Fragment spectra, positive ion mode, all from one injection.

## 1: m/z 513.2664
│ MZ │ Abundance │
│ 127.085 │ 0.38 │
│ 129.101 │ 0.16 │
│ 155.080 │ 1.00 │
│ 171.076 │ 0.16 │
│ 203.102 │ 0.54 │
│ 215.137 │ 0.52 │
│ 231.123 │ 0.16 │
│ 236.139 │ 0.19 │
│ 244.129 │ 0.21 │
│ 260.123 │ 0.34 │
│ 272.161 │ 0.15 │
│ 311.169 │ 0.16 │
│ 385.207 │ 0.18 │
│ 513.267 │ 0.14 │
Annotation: No confident formula. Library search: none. Eluted at 3.3 min.

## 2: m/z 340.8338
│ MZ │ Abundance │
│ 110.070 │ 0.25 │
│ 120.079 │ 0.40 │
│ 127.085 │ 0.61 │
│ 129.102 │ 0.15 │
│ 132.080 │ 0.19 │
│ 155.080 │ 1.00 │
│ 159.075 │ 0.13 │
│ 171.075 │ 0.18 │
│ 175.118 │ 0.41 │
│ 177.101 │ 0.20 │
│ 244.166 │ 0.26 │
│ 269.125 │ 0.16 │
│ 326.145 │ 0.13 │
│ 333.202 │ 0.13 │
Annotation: Low-mass fragments fit 132.080 C9H10N+, 110.070 C5H8N3+. Possible markers: 110.070 (histidine immonium). No confident formula. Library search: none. Eluted at 3.3 min.

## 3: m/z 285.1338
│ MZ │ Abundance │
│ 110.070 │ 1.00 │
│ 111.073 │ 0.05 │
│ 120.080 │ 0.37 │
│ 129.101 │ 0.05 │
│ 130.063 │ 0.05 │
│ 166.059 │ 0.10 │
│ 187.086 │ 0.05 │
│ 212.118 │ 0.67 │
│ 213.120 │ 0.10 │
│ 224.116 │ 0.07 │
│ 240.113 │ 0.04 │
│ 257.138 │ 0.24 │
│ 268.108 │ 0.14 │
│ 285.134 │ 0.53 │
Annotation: Composition C15H17N4O2+; not identified further. Class: Carboxylic acids and derivatives. (p = 1.00). Eluted at 3.4 min.
Possible structures (probability): CYCLO(-HIS-PHE), O=C1NC(Cc2cnc[nH]2)C(=O)NC1Cc1ccccc1 as [M+H]+ 0.49 | Phe-his, NC(Cc1ccccc1)C(=O)NC(Cc1cnc[nH]1)C(=O)O as [M+H-H2O]+ 0.14 | something else 0.37
Annotated peaks: 120.080 C8H10N+ | 187.086 C11H11N2O+ loss of C4H6N2O | 212.118 C13H14N3+ loss of C2H3NO2 | 257.138 C14H17N4O+ loss of CO | 268.108 C15H14N3O2+ loss of NH3 | 285.134 C15H17N4O2+ precursor

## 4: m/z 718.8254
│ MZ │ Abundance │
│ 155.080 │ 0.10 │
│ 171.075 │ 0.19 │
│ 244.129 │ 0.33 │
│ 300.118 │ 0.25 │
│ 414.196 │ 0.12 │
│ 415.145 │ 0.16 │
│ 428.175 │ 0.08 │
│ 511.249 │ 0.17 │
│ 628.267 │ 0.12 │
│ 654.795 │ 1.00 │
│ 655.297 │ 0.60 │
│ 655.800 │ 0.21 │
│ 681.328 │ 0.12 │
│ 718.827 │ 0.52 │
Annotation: No confident formula. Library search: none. Eluted at 3.4 min.

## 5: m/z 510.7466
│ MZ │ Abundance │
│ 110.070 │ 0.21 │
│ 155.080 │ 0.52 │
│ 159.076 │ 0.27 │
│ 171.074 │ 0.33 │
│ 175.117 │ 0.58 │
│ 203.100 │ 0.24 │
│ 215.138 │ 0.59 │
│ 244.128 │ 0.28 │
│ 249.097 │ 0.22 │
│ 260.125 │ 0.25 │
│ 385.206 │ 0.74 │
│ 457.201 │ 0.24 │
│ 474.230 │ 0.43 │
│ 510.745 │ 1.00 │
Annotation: Low-mass fragments fit 159.076 C6H11N2O3+. No confident formula. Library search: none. Eluted at 3.4 min.

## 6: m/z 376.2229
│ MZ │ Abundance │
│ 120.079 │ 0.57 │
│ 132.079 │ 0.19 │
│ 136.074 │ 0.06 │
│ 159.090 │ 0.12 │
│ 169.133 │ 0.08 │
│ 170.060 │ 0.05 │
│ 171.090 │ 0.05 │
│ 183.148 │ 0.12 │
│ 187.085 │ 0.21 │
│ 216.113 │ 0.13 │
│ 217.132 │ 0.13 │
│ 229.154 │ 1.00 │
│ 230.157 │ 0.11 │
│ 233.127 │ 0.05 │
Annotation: Likely formula C20H29N3O4 ([M+H]+, ion C20H30N3O4+). (p = 0.76). Eluted at 4.7 min.
Annotated peaks: 136.074 C8H10NO+ | 159.090 C10H11N2+ | 169.133 C9H17N2O+ | 170.060 C11H8NO+ | 171.090 C11H11N2+ | 183.148 C10H19N2O+ | 187.085 C11H11N2O+ | 216.113 C12H14N3O+ | 217.132 C13H17N2O+ | 229.154 C11H21N2O3+ | 233.127 C13H17N2O2+

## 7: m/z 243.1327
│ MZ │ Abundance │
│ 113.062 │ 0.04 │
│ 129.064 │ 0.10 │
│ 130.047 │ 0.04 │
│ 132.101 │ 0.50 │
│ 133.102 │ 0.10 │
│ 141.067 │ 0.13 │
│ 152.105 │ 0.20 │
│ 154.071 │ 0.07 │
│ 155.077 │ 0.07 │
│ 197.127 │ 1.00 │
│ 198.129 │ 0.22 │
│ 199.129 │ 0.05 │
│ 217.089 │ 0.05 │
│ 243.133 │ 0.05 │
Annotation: Likely formula C11H18N2O4 ([M+H]+, ion C11H19N2O4+). This scan alone may not settle the call. (p = 0.88). Eluted at 5.0 min.
Possible structures for C11H18N2O4 [M+H]+ (probability): CC(C)CC1NC(=O)C(CCC(=O)O)NC1=O 0.12 | CC(CC1NC(=O)C(C(C)C)NC1=O)C(=O)O (in silico) 0.04 | Pyroglutamylleucine, CC(C)CC(NC(=O)C1CCC(=O)N1)C(=O)O 0.03 | something else 0.81
Annotated peaks: 132.101 C6H14NO2+ | 197.127 C10H17N2O2+ loss of CH2O2 | 243.133 C11H19N2O4+ precursor

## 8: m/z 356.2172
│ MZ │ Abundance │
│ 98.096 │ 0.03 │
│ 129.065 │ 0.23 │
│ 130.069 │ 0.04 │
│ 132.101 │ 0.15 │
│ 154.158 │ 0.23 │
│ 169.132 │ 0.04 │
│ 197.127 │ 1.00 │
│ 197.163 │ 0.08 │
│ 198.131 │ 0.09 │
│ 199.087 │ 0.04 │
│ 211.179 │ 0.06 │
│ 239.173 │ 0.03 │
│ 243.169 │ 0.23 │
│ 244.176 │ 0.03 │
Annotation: Best ion formula, uncertain: C17H30N3O5+. (p = 0.66). Eluted at 5.5 min.
Annotated peaks: 129.065 C5H9N2O2+ | 132.101 C6H14NO2+ | 154.158 C10H20N+ | 197.127 C10H17N2O2+ | 197.163 C11H21N2O+ | 211.179 C12H23N2O+ | 243.169 C12H23N2O3+

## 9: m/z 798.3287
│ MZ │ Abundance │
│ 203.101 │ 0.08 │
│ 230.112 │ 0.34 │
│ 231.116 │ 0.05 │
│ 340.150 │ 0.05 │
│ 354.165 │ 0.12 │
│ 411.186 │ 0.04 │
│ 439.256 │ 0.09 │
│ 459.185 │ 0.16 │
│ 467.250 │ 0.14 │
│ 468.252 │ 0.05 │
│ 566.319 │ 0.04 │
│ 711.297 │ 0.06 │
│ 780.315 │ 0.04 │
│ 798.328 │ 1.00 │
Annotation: Likely formula C35H49N7O13 ([M+Na]+, ion C35H49N7NaO13+). Another ion of the same compound would help confirm this. (p = 0.72). Eluted at 5.8 min.
Annotated peaks: 780.315 C35H47N7NaO12+ loss of H2O | 798.328 C35H49N7NaO13+ precursor

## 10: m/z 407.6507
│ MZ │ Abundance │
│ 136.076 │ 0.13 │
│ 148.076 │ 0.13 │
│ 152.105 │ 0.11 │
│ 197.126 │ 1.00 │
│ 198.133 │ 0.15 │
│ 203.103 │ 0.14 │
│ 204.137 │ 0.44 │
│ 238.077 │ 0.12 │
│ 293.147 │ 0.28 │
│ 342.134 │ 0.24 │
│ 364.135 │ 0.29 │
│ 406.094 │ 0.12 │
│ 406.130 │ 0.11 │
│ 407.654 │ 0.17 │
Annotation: Low-mass fragments fit 136.076 C8H10NO+. No confident formula. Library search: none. Eluted at 5.8 min.

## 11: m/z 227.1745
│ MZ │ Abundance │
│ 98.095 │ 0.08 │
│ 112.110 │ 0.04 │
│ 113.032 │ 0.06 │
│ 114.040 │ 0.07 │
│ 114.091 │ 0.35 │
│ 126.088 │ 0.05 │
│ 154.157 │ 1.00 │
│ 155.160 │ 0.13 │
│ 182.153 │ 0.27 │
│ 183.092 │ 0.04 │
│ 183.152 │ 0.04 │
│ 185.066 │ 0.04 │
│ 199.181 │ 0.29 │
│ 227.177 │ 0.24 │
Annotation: Best ion formula, uncertain: C12H23N2O2+. The call may need more than this one scan. Eluted at 5.8 min.

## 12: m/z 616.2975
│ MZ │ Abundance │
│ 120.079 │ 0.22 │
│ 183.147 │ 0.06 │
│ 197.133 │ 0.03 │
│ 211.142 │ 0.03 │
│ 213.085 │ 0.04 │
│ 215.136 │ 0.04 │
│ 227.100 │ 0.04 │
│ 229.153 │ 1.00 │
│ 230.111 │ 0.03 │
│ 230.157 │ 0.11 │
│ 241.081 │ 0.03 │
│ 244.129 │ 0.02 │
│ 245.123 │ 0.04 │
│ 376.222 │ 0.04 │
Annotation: Likely formula C30H41N5O9 ([M+H]+, ion C30H42N5O9+). (p = 0.79). Eluted at 5.9 min.
Possible structures for C30H41N5O9 [M+H]+ (probability): CCC(C)C(NC(=O)C1CCCN1C(=O)C(Cc1ccccc1)NC(=O)C(CCC(=O)O)NC(=O)C1CCC(=O)N1)C(=O)O (in silico) 0.07 | CC(C)CC(NC(=O)C1CCCN1C(=O)C(Cc1ccccc1)NC(=O)C(CCC(=O)O)NC(=O)C1CCC(=O)N1)C(=O)O (in silico) 0.04 | something else 0.89
Annotated peaks: 229.153 C11H21N2O3+

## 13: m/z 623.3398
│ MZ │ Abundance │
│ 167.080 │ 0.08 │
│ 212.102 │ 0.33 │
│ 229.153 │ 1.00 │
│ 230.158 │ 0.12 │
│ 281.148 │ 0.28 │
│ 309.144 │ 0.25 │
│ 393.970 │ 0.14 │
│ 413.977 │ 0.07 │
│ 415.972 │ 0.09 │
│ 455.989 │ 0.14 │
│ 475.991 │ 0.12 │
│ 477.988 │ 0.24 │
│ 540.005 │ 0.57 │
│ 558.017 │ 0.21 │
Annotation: Best ion formula, uncertain: C29H47N6O9+. (p = 0.65). Eluted at 5.9 min.
Annotated peaks: 212.102 C9H14N3O3+ | 229.153 C11H21N2O3+ | 281.148 C14H21N2O4+

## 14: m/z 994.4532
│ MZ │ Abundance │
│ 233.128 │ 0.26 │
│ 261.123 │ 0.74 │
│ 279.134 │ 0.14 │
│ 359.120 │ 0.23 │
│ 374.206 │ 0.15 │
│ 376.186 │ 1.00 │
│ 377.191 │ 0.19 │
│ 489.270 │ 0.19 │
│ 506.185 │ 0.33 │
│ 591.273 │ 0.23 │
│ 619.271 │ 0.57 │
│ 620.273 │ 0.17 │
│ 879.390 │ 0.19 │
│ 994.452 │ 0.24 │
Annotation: Best ion formula, uncertain: C47H64N9O15+. (p = 0.61). Eluted at 6.1 min.
Annotated peaks: 233.128 C13H17N2O2+ | 261.123 C14H17N2O3+ | 994.452 C47H64N9O15+ precursor

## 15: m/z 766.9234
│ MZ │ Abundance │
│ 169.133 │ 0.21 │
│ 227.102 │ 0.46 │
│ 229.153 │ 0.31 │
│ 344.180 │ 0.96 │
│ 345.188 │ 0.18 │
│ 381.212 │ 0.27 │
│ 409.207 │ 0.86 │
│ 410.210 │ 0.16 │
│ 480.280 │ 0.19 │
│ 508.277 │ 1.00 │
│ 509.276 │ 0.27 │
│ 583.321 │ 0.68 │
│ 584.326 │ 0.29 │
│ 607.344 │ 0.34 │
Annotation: Low-mass fragments fit 169.133 C9H17N2O+. No confident formula. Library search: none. Eluted at 6.2 min.

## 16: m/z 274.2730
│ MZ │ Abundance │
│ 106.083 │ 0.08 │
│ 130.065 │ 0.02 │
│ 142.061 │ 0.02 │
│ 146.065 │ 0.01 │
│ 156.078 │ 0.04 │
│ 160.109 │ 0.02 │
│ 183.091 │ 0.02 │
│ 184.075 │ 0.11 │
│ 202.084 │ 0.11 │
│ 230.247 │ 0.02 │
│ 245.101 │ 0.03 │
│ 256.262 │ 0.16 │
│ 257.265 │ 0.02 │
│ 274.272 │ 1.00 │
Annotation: Mass differences fit H2O to 256.262. No confident formula. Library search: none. Eluted at 6.2 min.

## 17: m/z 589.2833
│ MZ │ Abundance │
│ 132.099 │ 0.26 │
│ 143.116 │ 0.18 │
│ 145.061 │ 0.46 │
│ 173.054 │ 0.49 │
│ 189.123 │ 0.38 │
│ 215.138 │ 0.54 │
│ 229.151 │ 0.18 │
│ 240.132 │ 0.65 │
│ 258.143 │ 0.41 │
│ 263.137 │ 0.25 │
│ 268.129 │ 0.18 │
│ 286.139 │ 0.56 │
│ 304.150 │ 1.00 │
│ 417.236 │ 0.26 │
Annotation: Low-mass fragments fit 173.054 C6H9N2O4+. No confident formula. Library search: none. Eluted at 6.2 min.

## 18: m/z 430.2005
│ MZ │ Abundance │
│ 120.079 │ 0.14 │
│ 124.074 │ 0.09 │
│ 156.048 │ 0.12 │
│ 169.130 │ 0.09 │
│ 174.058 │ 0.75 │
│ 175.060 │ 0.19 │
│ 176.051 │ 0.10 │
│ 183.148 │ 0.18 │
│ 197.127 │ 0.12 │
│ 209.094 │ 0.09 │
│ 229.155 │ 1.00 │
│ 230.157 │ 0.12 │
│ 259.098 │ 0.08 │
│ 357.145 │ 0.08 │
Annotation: Likely formula C19H31N3O6S ([M+H]+, ion C19H32N3O6S+). Class: Carboxylic acids and derivatives. This scan alone may not settle the call. (p = 0.86). Eluted at 6.2 min.
Annotated peaks: 120.079 C8H10N+ | 156.048 C7H10NOS+ | 174.058 C7H12NO2S+ | 183.148 C10H19N2O+ | 197.127 C10H17N2O2+ | 229.155 C11H21N2O3+ | 259.098 C12H19O4S+ | 357.145 C16H25N2O5S+ loss of C3H7NO

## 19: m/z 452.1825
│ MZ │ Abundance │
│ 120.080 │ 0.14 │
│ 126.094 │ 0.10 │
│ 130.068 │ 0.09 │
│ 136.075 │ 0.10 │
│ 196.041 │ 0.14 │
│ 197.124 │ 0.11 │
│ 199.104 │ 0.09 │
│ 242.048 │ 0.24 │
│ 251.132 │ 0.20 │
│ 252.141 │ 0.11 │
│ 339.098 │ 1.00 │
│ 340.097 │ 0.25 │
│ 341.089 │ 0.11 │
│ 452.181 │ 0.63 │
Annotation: Likely formula C19H31N3O6S ([M+Na]+, ion C19H31N3NaO6S+). Class: Carboxylic acids and derivatives. This scan alone may not settle the call. (p = 0.86). Eluted at 6.3 min.
Annotated peaks: 120.080 C8H10N+ | 130.068 C6H12NS+ | 136.075 C8H10NO+ | 196.041 C9H10NO2S+ | 199.104 C7H16N2NaO3+ | 242.048 C10H12NO4S+ | 251.132 C11H23O4S+ | 252.141 C14H22NOS+ | 341.089 C13H20NNaO6S+• | 452.181 C19H31N3NaO6S+ precursor

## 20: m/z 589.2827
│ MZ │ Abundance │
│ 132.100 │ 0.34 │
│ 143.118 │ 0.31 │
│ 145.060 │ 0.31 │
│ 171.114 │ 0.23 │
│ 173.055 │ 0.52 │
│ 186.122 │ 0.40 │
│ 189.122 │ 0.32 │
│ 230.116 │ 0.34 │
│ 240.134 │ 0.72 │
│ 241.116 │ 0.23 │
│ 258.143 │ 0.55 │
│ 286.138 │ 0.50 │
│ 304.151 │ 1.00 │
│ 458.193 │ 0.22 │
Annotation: Low-mass fragments fit 145.060 C5H9N2O3+, 143.118 C7H15N2O+. No confident formula. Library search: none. Eluted at 6.5 min.

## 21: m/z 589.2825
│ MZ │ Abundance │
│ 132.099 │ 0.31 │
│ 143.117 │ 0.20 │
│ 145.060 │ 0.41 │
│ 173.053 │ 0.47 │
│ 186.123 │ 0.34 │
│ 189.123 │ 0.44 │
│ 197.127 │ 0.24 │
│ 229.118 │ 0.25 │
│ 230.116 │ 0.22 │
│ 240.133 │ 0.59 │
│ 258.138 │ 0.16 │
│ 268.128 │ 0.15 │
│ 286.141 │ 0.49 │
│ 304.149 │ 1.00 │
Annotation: Low-mass fragments fit 145.060 C5H9N2O3+. No confident formula. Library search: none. Eluted at 6.5 min.

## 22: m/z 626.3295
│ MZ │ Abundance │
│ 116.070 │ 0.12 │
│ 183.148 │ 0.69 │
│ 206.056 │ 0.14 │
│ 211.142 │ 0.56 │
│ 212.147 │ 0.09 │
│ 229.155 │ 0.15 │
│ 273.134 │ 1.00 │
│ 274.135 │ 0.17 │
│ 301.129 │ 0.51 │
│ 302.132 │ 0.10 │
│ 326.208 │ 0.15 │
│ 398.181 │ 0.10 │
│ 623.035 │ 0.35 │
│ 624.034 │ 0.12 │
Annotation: Likely formula C31H43N7O7 ([M+H]+, ion C31H44N7O7+). (p = 0.84). Eluted at 6.5 min.
Annotated peaks: 116.070 C5H10NO2+ | 183.148 C10H19N2O+ | 206.056 C9H8N3O3+ | 229.155 C11H21N2O3+ | 398.181 C20H24N5O4+

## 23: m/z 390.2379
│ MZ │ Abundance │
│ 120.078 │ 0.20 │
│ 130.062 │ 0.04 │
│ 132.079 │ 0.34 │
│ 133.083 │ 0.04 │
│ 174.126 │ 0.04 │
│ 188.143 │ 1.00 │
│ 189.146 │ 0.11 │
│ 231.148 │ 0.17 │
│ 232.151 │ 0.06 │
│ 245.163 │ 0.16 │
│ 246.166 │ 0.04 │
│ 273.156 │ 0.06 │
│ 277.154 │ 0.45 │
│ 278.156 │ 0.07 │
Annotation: Best ion formula, uncertain: C21H32N3O4+. (p = 0.78). Eluted at 6.6 min.
Annotated peaks: 132.079 C9H10N+ | 188.143 C13H18N+ | 231.148 C14H19N2O+ | 245.163 C15H21N2O+ | 277.154 C15H21N2O3+

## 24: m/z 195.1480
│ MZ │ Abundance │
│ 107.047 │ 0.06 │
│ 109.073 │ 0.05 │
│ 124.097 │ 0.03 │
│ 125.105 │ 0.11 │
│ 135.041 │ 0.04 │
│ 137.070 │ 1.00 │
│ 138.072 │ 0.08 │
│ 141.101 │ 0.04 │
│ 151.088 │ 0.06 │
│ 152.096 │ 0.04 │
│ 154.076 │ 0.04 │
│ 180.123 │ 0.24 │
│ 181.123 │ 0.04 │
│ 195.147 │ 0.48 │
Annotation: Composition C11H19N2O+; not identified further. This scan alone may not settle the call. (p = 0.98). Eluted at 6.6 min.
Annotated peaks: 137.070 C7H9N2O+ loss of C4H10 | 195.147 C11H19N2O+ precursor

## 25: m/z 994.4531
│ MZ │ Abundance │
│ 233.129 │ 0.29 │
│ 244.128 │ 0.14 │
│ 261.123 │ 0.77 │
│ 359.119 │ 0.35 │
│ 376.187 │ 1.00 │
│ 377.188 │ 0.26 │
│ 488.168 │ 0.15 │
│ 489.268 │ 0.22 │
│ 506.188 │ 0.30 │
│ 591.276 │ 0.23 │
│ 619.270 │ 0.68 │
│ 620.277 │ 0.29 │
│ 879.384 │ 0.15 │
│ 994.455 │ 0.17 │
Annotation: Best ion formula, uncertain: C47H64N9O15+. (p = 0.61). Eluted at 6.7 min.
Annotated peaks: 233.129 C13H17N2O2+ | 244.128 C10H18N3O4+ | 261.123 C14H17N2O3+ | 994.455 C47H64N9O15+ precursor

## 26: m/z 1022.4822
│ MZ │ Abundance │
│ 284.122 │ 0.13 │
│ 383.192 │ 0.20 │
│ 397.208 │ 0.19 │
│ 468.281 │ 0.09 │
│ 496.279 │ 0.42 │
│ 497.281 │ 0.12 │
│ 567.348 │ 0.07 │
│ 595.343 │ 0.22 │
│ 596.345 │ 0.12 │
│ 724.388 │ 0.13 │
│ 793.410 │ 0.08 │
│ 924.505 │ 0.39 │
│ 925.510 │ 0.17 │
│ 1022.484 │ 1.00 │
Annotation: Mass differences fit H3PO4 to 924.505. No confident formula. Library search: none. Eluted at 6.8 min.

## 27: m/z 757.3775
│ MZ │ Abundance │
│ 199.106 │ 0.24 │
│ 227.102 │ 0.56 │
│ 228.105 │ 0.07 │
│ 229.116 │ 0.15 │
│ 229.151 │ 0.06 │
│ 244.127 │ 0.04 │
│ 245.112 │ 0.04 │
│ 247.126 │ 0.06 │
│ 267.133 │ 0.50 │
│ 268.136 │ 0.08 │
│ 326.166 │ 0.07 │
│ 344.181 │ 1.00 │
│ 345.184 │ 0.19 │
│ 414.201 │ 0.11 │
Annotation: Best ion formula, uncertain: C37H53N6O11+. (p = 0.78). Eluted at 6.8 min.
Annotated peaks: 199.106 C9H15N2O3+ | 229.116 C8H15N5O3+• | 326.166 C10H24N5O7+ | 344.181 C15H26N3O6+ | 414.201 C22H28N3O5+

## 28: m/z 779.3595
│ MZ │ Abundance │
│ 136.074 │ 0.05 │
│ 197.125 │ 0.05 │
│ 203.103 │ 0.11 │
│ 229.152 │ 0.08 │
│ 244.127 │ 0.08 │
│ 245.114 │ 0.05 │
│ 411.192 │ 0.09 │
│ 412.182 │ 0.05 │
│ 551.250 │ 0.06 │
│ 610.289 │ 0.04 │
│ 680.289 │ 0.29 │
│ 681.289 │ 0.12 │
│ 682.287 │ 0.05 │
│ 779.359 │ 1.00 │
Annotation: Best ion formula, uncertain: C37H52N6NaO11+. Another ion of the same compound would help confirm this. (p = 0.76). Eluted at 6.8 min.
Annotated peaks: 136.074 C6H8N4+• | 197.125 C8H18N2NaO2+ | 682.287 C31H43N6NaO10+• | 779.359 C37H52N6NaO11+ precursor

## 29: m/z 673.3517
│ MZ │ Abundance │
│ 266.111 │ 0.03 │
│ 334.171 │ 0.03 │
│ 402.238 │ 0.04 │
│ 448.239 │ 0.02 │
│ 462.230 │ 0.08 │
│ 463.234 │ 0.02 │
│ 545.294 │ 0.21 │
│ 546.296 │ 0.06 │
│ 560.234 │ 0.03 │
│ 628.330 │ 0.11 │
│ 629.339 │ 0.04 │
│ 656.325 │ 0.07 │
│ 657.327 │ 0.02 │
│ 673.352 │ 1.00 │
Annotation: Likely formula C31H50N6O9 ([M+Na]+, ion C31H50N6NaO9+). (p = 0.77). Eluted at 6.9 min.
Annotated peaks: 266.111 C10H17N3NaO4+ | 560.234 C24H35N5NaO9+ | 628.330 C30H47N5NaO8+ loss of CH3NO | 629.339 C30H48N5NaO8+• | 656.325 C31H47N5NaO9+ loss of NH3 | 673.352 C31H50N6NaO9+ precursor

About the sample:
Species: Staphylococcus aureus
Instrument: maXis
Setting: anaerobic culture
Medium: BHI liquid medium
Material: culture supernatant XAD16 extract
Treatment: monoculture
Strain: JE2
Method: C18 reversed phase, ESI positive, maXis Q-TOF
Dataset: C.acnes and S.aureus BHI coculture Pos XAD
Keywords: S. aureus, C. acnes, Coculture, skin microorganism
